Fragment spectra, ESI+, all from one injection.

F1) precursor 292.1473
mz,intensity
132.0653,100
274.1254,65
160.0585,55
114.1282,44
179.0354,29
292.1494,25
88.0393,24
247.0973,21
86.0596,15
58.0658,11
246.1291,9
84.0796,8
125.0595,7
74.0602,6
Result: Fragments with one fitting formula: 114.1282 C7H16N+, 88.0393 C3H6NO2+, 86.0596 C4H8NO+, 84.0796 C5H10N+, 74.0602 C3H8NO+, 58.0658 C3H8N+. Formula: undetermined. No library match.

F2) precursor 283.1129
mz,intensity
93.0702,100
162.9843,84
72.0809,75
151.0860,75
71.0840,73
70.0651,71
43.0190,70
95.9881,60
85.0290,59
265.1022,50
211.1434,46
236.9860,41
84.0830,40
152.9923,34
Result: Losses from the precursor: H2O to 265.1022. Fragments with one fitting formula: 93.0702 C7H9+, 85.0290 C4H5O2+, 72.0809 C4H10N+, 70.0651 C4H8N+, 43.0190 C2H3O+. Often a marker: 70.0651 (proline immonium); isomers are possible. Formula: undetermined. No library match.

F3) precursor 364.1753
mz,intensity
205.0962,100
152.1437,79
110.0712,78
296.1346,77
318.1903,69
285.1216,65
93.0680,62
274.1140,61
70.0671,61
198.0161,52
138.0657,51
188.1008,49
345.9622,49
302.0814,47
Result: Fragments with one fitting formula: 152.1437 C10H18N+. Formula: undetermined. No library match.

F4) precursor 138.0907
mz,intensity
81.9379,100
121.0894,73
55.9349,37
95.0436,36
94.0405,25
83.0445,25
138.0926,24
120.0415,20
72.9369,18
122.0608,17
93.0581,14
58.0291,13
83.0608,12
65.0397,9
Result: Fragments with one fitting formula: 122.0608 C7H8NO+, 83.0608 C4H7N2+, 58.0291 C2H4NO+. Formula: undetermined. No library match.

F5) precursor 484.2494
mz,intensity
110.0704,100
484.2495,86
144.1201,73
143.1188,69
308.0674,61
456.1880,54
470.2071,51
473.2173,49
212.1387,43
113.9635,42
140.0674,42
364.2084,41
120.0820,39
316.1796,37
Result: Fragments with one fitting formula: 143.1188 C7H15N2O+. Formula: undetermined. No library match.

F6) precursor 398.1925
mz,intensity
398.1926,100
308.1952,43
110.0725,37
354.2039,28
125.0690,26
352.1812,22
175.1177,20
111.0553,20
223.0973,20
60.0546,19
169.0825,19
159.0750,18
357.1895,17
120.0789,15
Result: Losses from the precursor: CO2 to 354.2039. Fragments with one fitting formula: 111.0553 C5H7N2O+. Formula: undetermined. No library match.

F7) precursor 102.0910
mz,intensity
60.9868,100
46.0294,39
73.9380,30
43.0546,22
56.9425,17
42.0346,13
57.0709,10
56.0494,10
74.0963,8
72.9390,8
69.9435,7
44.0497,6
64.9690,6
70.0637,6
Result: Tentative composition C5H12NO+. The call may need more than this one scan. Much of the strong signal is not assigned to this ion.

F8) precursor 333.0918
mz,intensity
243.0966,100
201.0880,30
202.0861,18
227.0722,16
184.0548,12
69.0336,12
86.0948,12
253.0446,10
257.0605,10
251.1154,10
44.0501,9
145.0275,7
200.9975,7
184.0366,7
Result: Fragments with one fitting formula: 44.0501 C2H6N+. Formula: undetermined. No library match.

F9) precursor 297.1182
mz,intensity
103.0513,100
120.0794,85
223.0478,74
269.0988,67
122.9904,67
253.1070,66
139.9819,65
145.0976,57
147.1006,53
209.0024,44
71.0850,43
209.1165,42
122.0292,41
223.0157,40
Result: Fragments with one fitting formula: 71.0850 C5H11+. Formula: undetermined. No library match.

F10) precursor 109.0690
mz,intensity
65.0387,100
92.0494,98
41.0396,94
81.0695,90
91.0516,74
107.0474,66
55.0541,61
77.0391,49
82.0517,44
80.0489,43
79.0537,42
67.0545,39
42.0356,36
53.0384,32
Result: Formula: undetermined. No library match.

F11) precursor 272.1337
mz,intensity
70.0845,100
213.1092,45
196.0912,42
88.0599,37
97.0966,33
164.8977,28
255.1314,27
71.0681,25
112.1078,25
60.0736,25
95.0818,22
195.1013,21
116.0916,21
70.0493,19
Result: Formula: undetermined. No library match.

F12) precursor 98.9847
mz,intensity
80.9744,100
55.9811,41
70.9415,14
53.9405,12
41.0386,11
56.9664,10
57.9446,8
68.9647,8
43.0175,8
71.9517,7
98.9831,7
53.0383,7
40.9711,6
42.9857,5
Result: Reads as inorganic or metal-containing ion. Estimated probability 0.80.

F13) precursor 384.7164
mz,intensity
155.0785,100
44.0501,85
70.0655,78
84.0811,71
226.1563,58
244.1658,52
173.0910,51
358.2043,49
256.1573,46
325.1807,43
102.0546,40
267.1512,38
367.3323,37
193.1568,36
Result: Fragments with one fitting formula: 102.0546 C4H8NO2+, 84.0811 C5H10N+, 70.0655 C4H8N+, 44.0501 C2H6N+. Often a marker: 84.0811 (lysine or pipecolate immonium), 70.0655 (proline immonium); isomers are possible. Formula: undetermined. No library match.

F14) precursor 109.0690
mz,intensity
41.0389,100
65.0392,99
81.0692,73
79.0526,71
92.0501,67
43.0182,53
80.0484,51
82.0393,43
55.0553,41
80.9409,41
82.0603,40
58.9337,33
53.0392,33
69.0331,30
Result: Formula: undetermined. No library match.

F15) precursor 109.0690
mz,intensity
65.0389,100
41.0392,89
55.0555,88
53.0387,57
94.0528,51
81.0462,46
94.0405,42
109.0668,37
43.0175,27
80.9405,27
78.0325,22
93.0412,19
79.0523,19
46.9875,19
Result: Formula: undetermined. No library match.

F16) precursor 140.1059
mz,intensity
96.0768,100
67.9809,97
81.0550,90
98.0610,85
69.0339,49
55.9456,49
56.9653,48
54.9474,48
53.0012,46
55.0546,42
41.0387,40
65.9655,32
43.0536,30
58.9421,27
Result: Fragments with one fitting formula: 55.0546 C4H7+, 43.0536 C3H7+, 41.0387 C3H5+. Formula: undetermined. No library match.

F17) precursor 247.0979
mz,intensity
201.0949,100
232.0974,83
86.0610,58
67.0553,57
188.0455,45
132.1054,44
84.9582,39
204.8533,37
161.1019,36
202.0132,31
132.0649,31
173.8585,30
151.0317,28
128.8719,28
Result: Fragments with one fitting formula: 86.0610 C4H8NO+, 67.0553 C5H7+. Formula: undetermined. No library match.

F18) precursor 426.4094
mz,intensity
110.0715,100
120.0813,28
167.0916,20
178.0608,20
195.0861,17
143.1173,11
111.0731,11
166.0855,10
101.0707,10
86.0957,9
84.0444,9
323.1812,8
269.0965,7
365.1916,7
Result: Fragments with one fitting formula: 120.0813 C8H10N+, 101.0707 C4H9N2O+, 86.0957 C5H12N+, 84.0444 C4H6NO+. Often a marker: 120.0813 (phenylalanine immonium); isomers are possible. Formula: undetermined. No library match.

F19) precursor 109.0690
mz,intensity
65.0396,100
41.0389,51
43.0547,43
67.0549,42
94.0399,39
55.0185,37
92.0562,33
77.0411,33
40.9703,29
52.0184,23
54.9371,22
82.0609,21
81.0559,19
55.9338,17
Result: Formula: undetermined. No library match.

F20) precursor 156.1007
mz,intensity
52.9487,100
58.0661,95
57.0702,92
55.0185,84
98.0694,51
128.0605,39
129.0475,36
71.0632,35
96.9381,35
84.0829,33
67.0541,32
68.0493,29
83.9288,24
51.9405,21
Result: Tentative composition C8H14NO2+. The call may need more than this one scan. Much of the strong signal is not assigned to this ion.

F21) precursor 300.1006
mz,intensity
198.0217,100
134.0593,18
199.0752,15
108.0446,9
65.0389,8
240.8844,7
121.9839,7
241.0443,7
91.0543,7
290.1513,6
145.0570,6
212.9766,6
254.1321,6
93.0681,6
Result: Tentative composition C12H18N3O4S+. Estimated probability 0.54.
Annotated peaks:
- 65.0389 C5H5+
- 91.0543 C7H7+
- 108.0446 C6H6NO+
- 134.0593 C8H8NO+
- 198.0217 C8H8NO3S+

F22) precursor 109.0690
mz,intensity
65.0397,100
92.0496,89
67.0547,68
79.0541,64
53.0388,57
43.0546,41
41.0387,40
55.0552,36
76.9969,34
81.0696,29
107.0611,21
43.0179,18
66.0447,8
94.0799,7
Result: Formula: undetermined. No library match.

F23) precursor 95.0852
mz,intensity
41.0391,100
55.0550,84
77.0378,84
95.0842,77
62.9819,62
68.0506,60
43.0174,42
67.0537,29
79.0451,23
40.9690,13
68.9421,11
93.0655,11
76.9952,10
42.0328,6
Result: Ion formula C7H11+; adduct and structure open.

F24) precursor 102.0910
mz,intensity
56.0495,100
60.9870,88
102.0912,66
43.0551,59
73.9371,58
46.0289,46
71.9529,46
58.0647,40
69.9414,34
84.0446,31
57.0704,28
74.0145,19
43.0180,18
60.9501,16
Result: Tentative composition C5H12NO+.

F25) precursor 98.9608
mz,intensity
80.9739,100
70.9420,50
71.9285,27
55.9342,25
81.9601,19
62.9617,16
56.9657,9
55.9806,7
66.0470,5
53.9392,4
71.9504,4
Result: Reads as inorganic or metal-containing ion. Estimated probability 0.80.

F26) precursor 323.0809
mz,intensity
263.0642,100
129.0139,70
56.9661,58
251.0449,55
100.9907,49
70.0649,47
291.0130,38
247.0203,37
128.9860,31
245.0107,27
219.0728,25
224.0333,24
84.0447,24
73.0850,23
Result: Fragments with one fitting formula: 84.0447 C4H6NO+, 70.0649 C4H8N+. Often a marker: 84.0447 (glutamate or glutamine fragment), 70.0649 (proline immonium); isomers are possible. Formula: undetermined. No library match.

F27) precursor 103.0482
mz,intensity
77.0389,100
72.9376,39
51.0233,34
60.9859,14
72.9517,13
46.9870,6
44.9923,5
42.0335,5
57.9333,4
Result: Formula: undetermined. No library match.

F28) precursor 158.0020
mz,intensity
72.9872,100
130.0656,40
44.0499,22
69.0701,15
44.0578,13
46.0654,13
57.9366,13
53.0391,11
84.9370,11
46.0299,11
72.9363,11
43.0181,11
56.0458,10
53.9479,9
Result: Fragments with one fitting formula: 53.0391 C4H5+, 43.0181 C2H3O+. Formula: undetermined. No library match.

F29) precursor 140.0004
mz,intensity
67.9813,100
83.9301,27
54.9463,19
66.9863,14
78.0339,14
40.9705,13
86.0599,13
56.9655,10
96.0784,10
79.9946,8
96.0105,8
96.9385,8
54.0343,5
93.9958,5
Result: Reads as inorganic or metal-containing ion. Estimated probability 0.80.

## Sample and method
Source: Homo sapiens
MS platform: 6545 Q-TOF LC/MS
Data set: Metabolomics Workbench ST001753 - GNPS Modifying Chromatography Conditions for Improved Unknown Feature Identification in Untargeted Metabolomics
